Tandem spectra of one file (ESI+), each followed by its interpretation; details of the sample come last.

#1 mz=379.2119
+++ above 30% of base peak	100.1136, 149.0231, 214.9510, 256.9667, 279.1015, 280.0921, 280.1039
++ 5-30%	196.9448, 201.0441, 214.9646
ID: No confident formula. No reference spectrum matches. Retention time: 1.1 min.

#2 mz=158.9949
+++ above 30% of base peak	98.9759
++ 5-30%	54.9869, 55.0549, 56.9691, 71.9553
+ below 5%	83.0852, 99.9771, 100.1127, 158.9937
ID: Reads as inorganic or metal-containing ion. Retention time: 1.2 min.

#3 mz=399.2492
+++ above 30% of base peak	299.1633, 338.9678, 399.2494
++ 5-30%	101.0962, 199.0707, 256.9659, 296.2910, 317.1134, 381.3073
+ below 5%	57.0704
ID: Assigned ions: 299.1633 C12H28O6P+, 101.0962 C6H13O+, 57.0704 C4H9+. [M+H]+ of C18H39O7P: Tri(butoxyethyl)phosphate, CCCCOCCOP(=O)(OCCOCCCC)OCCOCCCC. Retention time: 1.2 min.

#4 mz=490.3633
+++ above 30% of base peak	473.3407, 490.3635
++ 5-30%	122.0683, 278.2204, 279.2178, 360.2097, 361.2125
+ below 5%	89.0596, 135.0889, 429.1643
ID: Ranked ion formulas (unconfirmed): C28H48N3O4+ (score 0.81, explains 66%). Under C28H48N3O4+: main product ions: 473.3407 C28H45N2O4+, 361.2125 C20H29N2O4+. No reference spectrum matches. Retention time: 1.2 min.

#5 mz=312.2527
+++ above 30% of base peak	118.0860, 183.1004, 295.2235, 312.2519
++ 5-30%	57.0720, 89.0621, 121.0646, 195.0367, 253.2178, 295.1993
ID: Ion formula probably C18H34NO3+. The call may need more than this one scan. Retention time: 1.4 min.

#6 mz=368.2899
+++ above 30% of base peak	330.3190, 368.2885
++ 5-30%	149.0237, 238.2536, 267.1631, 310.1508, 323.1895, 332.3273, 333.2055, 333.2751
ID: No confident formula. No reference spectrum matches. Retention time: 1.4 min.

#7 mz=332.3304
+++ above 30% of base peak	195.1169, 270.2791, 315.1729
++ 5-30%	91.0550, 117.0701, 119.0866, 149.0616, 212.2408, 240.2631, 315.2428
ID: Fragments with one fitting formula: 119.0866 C9H11+, 117.0701 C9H9+, 91.0550 C7H7+. Possible markers: 91.0550 (benzyl or tropylium). No confident formula. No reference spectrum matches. Retention time: 1.4 min.

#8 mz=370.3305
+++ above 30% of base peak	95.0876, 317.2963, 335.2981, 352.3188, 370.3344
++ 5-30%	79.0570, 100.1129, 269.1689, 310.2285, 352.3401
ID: Fragments with one fitting formula: 100.1129 C6H14N+. No confident formula. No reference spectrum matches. Retention time: 1.5 min.

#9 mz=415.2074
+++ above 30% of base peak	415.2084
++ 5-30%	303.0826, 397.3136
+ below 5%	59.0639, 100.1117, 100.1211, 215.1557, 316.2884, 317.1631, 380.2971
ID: Fragments with one fitting formula: 100.1117 C6H14N+. No confident formula. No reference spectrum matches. Retention time: 1.5 min.

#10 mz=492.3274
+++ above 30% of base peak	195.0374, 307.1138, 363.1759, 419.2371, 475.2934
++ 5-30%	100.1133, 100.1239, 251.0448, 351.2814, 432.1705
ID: Ion formula probably C28H47NO4P+. A better scan would help confirm this. Retention time: 1.5 min.

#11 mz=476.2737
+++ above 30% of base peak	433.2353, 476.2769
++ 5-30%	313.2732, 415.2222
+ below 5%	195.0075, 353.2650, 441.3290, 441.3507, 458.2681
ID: A weak lead: LPE 16:0, C21H44NO7P, [M+Na]+. Retention time: 1.7 min.

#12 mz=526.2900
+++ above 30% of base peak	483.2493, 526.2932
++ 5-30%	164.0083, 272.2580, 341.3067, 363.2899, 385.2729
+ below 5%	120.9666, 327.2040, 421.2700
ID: Neutral losses: C2H8NO4P to 385.2729. Fragment formulas: 483.2493 C23H41NaO7P+, 341.3067 C21H41O3+. Probably LPE 20:3, C25H46NO7P, as [M+Na]+. Retention time: 1.7 min.

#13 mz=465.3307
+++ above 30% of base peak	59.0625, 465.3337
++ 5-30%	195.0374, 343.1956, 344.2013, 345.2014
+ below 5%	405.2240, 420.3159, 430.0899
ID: Ion formula probably C26H45N2O5+. Another ion of the same compound would help confirm this. Retention time: 1.8 min.

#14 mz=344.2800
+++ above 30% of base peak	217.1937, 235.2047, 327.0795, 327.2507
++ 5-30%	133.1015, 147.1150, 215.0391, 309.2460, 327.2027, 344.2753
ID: Ion formula probably C19H38NO4+. The call may need more than this one scan. Retention time: 1.9 min.

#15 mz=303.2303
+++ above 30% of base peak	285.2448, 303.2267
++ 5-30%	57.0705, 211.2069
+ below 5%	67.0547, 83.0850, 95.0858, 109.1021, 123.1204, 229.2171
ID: Fragments with one fitting formula: 109.1021 C8H13+, 95.0858 C7H11+, 83.0850 C6H11+, 67.0547 C5H7+, 57.0705 C4H9+. No confident formula. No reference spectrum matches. Retention time: 1.9 min.

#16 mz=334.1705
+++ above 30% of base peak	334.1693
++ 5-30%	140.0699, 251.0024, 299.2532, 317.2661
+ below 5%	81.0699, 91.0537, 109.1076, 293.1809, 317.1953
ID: Fragments with one fitting formula: 81.0699 C6H9+. No confident formula. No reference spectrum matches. Retention time: 2.0 min.

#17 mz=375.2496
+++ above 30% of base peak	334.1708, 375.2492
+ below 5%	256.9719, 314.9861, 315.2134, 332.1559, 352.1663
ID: Ion formula probably C21H36NaO4+. Another ion of the same compound would help confirm this. Retention time: 2.0 min.

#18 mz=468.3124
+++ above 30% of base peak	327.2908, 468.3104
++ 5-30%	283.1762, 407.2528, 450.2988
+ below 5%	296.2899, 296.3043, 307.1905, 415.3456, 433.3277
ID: Ranked ion formulas (unconfirmed): C29H42NO4+ (score 0.89, explains 42%). The first would be C29H41NO4 as [M+H]+. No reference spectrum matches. Retention time: 2.1 min.

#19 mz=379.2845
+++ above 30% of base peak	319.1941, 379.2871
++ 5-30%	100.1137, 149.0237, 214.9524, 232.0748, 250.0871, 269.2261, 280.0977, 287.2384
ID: Fragments: 287.2384 C20H31O+, 269.2261 C20H29+, 149.0237 C8H5O3+. Composition C23H39O4+; not identified further. Retention time: 2.2 min.

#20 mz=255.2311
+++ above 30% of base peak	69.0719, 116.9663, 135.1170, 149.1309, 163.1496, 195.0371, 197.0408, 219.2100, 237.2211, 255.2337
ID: Neutral losses: H2O to 237.2211, 2 H2O to 219.2100. Fragment formulas: 237.2211 C16H29O+, 219.2100 C16H27+, 135.1170 C10H15+. Composition C16H31O2+; not identified further. Much of the strong signal is not assigned to this ion. Retention time: 2.2 min.

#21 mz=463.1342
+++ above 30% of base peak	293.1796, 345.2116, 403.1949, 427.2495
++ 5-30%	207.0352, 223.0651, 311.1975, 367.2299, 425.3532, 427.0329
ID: Reads as siloxane background ion. A better scan would help confirm this. Retention time: 2.2 min.

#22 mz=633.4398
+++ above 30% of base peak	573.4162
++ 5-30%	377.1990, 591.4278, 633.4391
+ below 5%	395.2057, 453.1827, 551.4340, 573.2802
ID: Neutral losses: C2H2O to 591.4278. Ranked ion formulas (unconfirmed): C37H61O8+ (score 0.14, explains 72%). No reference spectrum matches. Retention time: 2.3 min.

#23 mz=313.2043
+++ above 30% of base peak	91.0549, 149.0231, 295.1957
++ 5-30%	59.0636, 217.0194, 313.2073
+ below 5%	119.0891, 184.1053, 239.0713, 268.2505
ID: Neutral losses: H2O to 295.1957. Fragments with one fitting formula: 91.0549 C7H7+. Possible markers: 91.0549 (benzyl or tropylium). No confident formula. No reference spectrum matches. Retention time: 2.3 min.

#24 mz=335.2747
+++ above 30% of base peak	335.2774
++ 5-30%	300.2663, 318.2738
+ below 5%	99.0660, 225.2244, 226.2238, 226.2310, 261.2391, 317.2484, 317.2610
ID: Fragments with one fitting formula: 99.0660 C3H7N4+. No confident formula. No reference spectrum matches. Retention time: 2.3 min.

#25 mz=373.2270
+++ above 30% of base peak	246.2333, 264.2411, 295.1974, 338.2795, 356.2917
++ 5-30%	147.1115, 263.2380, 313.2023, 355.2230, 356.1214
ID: No confident formula. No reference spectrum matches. Retention time: 2.3 min.

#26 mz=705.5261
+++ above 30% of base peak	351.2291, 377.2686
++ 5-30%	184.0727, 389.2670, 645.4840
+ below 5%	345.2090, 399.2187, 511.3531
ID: Ion formula probably C40H74NaO8+. A better scan would help confirm this. Retention time: 2.4 min.

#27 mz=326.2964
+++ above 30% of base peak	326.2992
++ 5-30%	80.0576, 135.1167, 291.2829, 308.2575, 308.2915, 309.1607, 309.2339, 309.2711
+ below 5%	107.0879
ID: Neutral losses: NH3 to 309.2711. No confident formula. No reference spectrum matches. Retention time: 2.4 min.

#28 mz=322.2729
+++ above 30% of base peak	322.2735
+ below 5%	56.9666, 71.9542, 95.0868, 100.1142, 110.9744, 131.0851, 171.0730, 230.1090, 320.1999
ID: Main product ions: 131.0851 C10H11+, 95.0868 C7H11+. Ion formula probably C20H36NO2+. Retention time: 2.4 min.

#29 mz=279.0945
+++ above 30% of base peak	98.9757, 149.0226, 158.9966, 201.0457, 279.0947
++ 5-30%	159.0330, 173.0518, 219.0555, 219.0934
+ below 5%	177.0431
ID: Composition C18H16OP+; not identified further. Much of the strong signal is not assigned to this ion. Retention time: 2.5 min.

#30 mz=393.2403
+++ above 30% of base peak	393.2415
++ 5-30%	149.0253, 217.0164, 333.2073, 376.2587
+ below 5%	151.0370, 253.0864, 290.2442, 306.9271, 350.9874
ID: Composition C21H38KO4+; not identified further. Another ion of the same compound would help confirm this. Retention time: 2.5 min.

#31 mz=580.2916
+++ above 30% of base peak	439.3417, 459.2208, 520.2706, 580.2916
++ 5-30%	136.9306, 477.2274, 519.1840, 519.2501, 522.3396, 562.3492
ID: Neutral losses: C2H4O2 to 520.2706. Ranked ion formulas (unconfirmed): C28H47NNaO8S+ (score 0.16, explains 69%). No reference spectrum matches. Retention time: 2.6 min.

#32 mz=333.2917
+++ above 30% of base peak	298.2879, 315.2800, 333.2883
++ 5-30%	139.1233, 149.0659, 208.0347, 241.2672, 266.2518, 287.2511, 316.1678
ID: Neutral losses: C2H6O to 287.2511. Fragments with one fitting formula: 139.1233 C8H15N2+. Ranked ion formulas (unconfirmed): C19H42O2P+ (score 0.18, explains 43%). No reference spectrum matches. Retention time: 2.7 min.

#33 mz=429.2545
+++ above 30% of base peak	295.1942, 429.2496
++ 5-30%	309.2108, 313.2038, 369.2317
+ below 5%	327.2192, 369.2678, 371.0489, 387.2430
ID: Ranked ion formulas (unconfirmed): C20H37N4O4S+ (score 0.11, explains 89%). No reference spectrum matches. Retention time: 2.7 min.

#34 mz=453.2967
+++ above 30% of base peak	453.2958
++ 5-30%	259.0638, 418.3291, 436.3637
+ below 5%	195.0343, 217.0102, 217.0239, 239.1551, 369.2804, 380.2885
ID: Ion formula probably C27H42NaO4+. Another ion of the same compound would help confirm this. Retention time: 2.9 min.

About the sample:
Organism or sample type: Homo sapiens
This injection: method: positive mode QTOF; material: cultured liver cells; strain: Huh-7
Title: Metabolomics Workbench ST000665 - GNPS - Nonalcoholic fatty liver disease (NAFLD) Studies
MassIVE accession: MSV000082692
